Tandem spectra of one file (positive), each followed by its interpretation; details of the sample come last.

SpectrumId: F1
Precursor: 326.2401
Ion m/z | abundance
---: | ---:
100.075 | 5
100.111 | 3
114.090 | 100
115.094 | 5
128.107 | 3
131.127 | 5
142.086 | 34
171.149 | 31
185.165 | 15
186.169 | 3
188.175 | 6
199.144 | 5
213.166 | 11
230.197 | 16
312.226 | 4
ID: Candidate ion formulas, none certain: C17H32N3O3+ 0.20. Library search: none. Retention time: 297 s.

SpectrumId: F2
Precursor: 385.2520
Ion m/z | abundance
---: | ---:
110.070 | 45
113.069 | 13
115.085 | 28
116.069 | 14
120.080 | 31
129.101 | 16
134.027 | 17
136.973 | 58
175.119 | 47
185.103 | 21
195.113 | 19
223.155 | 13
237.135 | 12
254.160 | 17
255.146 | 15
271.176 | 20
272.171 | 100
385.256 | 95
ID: Small ions: 116.069 C5H10NO2+, 115.085 C5H11N2O+. No formula scored well. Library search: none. Retention time: 275 s.

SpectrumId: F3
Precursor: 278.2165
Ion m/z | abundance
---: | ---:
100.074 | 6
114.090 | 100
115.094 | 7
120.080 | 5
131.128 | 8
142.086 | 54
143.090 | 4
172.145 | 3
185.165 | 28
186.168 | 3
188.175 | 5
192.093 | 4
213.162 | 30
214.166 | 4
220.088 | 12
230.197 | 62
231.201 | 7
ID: Small ions: 131.128 C5H15N4+. Candidate ion formulas, none certain: C11H28N5O3+ 0.10. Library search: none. Retention time: 256 s.

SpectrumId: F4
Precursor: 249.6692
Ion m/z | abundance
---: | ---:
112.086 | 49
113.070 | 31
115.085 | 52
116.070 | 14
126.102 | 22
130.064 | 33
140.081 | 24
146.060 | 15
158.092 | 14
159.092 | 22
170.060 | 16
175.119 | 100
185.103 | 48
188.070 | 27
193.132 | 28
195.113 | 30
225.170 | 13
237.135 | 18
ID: No formula scored well. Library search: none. Retention time: 274 s.

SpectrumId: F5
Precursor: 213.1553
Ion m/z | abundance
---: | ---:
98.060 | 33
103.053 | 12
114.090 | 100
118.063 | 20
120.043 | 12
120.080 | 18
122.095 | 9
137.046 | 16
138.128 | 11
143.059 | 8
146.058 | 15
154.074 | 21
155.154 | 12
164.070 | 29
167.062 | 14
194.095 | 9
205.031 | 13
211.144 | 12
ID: Small ions: 138.128 C9H16N+. No formula scored well. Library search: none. Retention time: 259 s.

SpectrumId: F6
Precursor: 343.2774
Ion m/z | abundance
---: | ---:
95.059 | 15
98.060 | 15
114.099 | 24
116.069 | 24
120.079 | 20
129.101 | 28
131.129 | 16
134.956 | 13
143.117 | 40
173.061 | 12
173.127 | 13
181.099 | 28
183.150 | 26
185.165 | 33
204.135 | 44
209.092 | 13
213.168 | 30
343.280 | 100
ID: Small ions: 131.129 C5H15N4+, 116.069 C5H10NO2+. No formula scored well. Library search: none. Retention time: 257 s.

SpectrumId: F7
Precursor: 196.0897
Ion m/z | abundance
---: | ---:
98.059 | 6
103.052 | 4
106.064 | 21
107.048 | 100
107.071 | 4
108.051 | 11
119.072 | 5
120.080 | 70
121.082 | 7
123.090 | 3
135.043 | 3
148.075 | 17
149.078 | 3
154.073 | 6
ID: Candidate ion formulas, none certain: C9H14N3S+ 0.19. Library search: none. Retention time: 253 s.

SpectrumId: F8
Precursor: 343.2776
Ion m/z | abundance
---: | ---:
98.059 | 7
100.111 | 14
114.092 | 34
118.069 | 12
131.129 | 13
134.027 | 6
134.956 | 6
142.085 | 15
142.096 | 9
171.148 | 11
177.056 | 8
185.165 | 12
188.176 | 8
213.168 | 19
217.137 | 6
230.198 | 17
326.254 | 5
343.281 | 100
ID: Best ion formula, uncertain: C16H35N6O2+. This scan alone may not settle the call. Confidence 0.73. Retention time: 294 s.

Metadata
Organism: Photorhabdus or Xenorhabdus
MS platform: impact
Preparation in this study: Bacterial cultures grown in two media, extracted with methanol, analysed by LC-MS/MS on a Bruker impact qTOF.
Method: Bruker impact qTOF LC-MS/MS
Extract: methanol
Material: bacterial culture extract
Project: PhotoXeno Thai screen
